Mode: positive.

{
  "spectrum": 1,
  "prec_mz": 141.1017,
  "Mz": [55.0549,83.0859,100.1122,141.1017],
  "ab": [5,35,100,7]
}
Tentative composition C7H13N2O+. Much of the strong signal is not assigned to this ion. The spectrum may be mixed. RT = 229 s CE 35.

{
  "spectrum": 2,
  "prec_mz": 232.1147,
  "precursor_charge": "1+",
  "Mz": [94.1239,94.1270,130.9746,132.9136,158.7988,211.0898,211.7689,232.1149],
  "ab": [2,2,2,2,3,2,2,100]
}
Ion formula C8H19NNaO5+; adduct and structure open. Another ion of the same compound would help confirm this. RT = 245 s CE 35.

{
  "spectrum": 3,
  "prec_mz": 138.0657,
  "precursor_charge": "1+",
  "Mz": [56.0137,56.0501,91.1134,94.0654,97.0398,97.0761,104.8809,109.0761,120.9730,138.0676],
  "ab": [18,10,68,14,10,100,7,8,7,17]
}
Tentative composition C6H8N3O+. This spectrum alone may not be enough to confirm it. RT = 231 s CE 35.

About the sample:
Mass spectrometer: Thermo Q Exactive Orbitrap
Method: HILIC, positive ion mode
Run type: blank
Study: Metabolomic analysis of Axon Regeneration in Xenopus laevis Tectum
